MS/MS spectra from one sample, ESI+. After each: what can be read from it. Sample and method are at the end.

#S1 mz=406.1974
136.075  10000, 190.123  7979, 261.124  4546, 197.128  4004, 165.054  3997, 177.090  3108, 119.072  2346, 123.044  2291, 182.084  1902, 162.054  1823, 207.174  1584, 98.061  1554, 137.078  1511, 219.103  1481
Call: Best ion formula, uncertain: C20H28N3O6+. (p = 0.54). tR 4.8 min.
Fragment ions: m/z 261.124 C14H17N2O3+ loss of C6H11NO3 | m/z 207.174 C12H21N3+• | m/z 190.123 C12H16NO+ | m/z 182.084 C12H10N2+• | m/z 177.090 C9H11N3O+• | m/z 165.054 C9H9O3+ | m/z 136.075 C8H10NO+ | m/z 119.072 C8H9N+• | m/z 98.061 C5H8NO+

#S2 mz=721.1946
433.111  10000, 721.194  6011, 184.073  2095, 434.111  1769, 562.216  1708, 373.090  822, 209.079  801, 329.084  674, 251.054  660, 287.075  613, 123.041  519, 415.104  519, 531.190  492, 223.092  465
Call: C31H38NaO18+; most likely C31H38O18 as [M+Na]+. No structure assigned. (p = 0.76). tR 5.1 min.
Fragment ions: m/z 721.194 C31H38NaO18+ (precursor) | m/z 433.111 C19H22NaO10+ | m/z 415.104 C21H19O9+ | m/z 373.090 C17H18NaO8+ | m/z 329.084 C12H18NaO9+ | m/z 287.075 C10H16NaO8+ | m/z 184.073 C9H12O4+•
Structure candidates for C31H38O18 [M+Na]+, most likely first: CC(=O)OCC1OC(OC2(COC(C)=O)OC(COC(C)=O)C(O)C2OC(=O)C=Cc2ccc(O)cc2)C(OC(C)=O)C(OC(C)=O)C1O, p=20% | CC(=O)OCC1OC(OC2(COC(C)=O)OC(COC(=O)C=Cc3ccc(O)cc3)C(OC(C)=O)C2O)C(O)C(OC(C)=O)C1OC(C)=O, p=14% | CC(=O)OCC1OC(OC2(COC(C)=O)OC(COC(C)=O)C(OC(C)=O)C2OC(=O)C=Cc2ccc(O)cc2)C(OC(C)=O)C(O)C1O, p=6% | CC(=O)OCC1OC(COC(C)=O)(OC2OC(COC(C)=O)C(OC(C)=O)C(O)C2OC(C)=O)C(OC(=O)C=Cc2cccc(O)c2)C1O, p=5% | CC(=O)OCC1OC(OC2(CO)OC(COC(C)=O)C(OC(C)=O)C2OC(=O)C=Cc2ccc(O)cc2)C(O)C(OC(C)=O)C1OC(C)=O, p=5% | something else, p=50%

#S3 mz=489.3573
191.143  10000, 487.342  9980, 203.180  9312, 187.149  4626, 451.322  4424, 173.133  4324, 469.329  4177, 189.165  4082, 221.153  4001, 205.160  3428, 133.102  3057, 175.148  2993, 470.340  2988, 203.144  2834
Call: Tentatively bayogenin, CC1(C)CCC2(C(=O)O)CCC3(C)C(=CCC4C5(C)CC(O)C(O)C(C)(CO)C5CCC43C)C2C1 or a related isomer (C30H48O5, [M+H]+). (p = 0.57). tR 6.3 min.
Fragment ions: m/z 470.340 C30H46O4+• | m/z 221.153 C14H21O2+ | m/z 205.160 C14H21O+ | m/z 203.180 C15H23+ | m/z 203.144 C14H19O+ | m/z 191.143 C13H19O+ | m/z 189.165 C14H21+ | m/z 187.149 C14H19+ | m/z 175.148 C13H19+ | m/z 173.133 C13H17+ | m/z 133.102 C10H13+
Structure candidates for C30H48O5 [M+H]+, most likely first: bayogenin, CC1(C)CCC2(C(=O)O)CCC3(C)C(=CCC4C5(C)CC(O)C(O)C(C)(CO)C5CCC43C)C2C1, p=32% | Asiatic Acid, CC1CCC2(C(=O)O)CCC3(C)C(=CCC4C5(C)CC(O)C(O)C(C)(CO)C5CCC43C)C2C1C, p=21% | CC1CCC2(C(=O)O)CCC3(C)C(=CCC4C5(CO)CC(O)C(O)C(C)(C)C5CCC43C)C2C1C, p=3% | something else, p=44%

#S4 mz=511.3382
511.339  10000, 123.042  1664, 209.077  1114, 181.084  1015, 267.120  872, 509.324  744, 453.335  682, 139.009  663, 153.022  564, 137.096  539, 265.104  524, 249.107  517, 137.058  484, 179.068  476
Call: Formula: undetermined. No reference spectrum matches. tR 6.6 min.

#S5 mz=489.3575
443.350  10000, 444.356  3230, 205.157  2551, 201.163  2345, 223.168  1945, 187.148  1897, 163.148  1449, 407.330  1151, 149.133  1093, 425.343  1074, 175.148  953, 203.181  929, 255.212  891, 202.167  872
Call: Composition C30H49O5+; not identified further. This scan alone may not settle the call. tR 6.9 min.

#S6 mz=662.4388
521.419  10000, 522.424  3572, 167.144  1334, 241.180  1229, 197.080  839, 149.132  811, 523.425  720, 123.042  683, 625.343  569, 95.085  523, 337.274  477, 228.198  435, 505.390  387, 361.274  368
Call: Best ion formula, uncertain: C34H65NO9P+. tR 7.8 min.

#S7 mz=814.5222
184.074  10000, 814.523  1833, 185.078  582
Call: Best ion formula, uncertain: C43H77NO11P+. (p = 0.68). tR 8.1 min.
Fragment ions: m/z 814.523 C43H77NO11P+ (precursor) | m/z 184.074 C5H15NO4P+

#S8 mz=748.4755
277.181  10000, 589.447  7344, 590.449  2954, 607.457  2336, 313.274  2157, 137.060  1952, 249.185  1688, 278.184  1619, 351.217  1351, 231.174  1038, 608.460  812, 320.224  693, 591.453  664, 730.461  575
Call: Best ion formula, uncertain: C38H71NO11P+. (p = 0.59). tR 8.3 min.
Fragment ions: m/z 607.457 C36H63O7+ loss of C2H8NO4P | m/z 589.447 C36H61O6+ loss of C2H10NO5P | m/z 351.217 C20H31O5+ | m/z 320.224 C19H30NO3+ | m/z 313.274 C19H37O3+ | m/z 277.181 C17H25O3+ | m/z 249.185 C16H25O2+

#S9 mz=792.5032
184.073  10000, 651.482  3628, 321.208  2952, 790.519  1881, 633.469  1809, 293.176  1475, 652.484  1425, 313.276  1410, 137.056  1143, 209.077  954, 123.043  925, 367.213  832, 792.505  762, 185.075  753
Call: Best ion formula, uncertain: C40H75NO12P+. Class: Glycerophospholipids. (p = 0.80). tR 8.5 min.
Fragment ions: m/z 792.505 C40H75NO12P+ (precursor) | m/z 651.482 C38H67O8+ loss of C2H8NO4P | m/z 367.213 C20H31O6+ | m/z 313.276 C19H37O3+ | m/z 293.176 C17H25O4+ | m/z 184.073 C5H15NO4P+

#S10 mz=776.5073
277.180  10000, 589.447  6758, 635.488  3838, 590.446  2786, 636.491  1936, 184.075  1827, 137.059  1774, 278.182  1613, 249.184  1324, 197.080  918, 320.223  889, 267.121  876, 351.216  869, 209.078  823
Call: Best ion formula, uncertain: C40H75NO11P+. (p = 0.57). tR 9.2 min.
Fragment ions: m/z 636.491 C38H69O5P+• | m/z 635.488 C38H67O7+ loss of C2H8NO4P | m/z 590.446 C36H63O4P+• | m/z 589.447 C36H61O6+ loss of C4H14NO5P | m/z 351.216 C20H31O5+ | m/z 320.223 C19H30NO3+ | m/z 277.180 C17H25O3+ | m/z 184.075 C5H15NO4P+

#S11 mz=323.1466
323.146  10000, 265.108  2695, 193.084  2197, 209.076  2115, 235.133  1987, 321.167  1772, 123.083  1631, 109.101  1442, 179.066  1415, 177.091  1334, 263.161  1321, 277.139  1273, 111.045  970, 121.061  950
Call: Best ion formula, uncertain: C15H24NaO6+. tR 9.7 min.

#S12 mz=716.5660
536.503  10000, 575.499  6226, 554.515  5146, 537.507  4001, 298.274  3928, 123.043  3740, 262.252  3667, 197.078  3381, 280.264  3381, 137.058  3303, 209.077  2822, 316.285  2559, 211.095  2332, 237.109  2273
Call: Precursor loses C6H10O5 to 554.515, C6H12O6 to 536.503. Formula: undetermined. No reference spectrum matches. tR 9.7 min.

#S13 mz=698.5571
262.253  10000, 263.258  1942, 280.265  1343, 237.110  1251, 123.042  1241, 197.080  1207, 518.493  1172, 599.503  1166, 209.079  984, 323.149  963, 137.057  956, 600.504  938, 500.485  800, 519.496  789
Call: C40H76NO8+; most likely C40H75NO8 as [M+H]+. No structure assigned. Class: Sphingolipids. (p = 0.91). tR 10.1 min.
Fragment ions: m/z 599.503 C39H67O4+ loss of CH9NO4 | m/z 519.496 C38H63+ loss of C2H13NO8 | m/z 518.493 C34H64NO2+ loss of C6H12O6 | m/z 500.485 C34H62NO+ loss of C6H14O7 | m/z 323.149 C17H23O6+ | m/z 280.265 C18H34NO+ | m/z 262.253 C18H32N+

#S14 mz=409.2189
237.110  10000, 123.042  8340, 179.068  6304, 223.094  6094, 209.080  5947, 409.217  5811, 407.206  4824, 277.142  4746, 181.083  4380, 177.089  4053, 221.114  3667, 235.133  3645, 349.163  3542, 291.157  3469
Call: Candidate ion formulas, none certain: C20H34NaO7+ (87% of fragment height). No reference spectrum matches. tR 12.6 min.

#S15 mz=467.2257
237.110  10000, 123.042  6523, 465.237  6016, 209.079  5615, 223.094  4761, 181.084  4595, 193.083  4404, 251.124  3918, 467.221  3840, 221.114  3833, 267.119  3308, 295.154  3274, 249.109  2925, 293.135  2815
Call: Formula: undetermined. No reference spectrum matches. tR 12.6 min.

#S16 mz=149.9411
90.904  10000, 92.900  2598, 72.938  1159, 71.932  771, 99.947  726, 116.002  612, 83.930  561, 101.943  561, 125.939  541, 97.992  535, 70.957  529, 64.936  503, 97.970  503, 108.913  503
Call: Likely inorganic or metal-containing ion. (p = 0.80). tR 13.4 min.

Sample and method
Organism listed for the study: Homo sapiens
Acquired on: maXis
Preparation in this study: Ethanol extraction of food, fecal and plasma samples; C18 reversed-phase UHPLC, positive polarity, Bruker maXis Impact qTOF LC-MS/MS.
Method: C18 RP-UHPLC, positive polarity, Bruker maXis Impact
Extract: ethanol
Material: walnut.peach
Project: CIAO C18-LC-MS/MS Positive Polarity
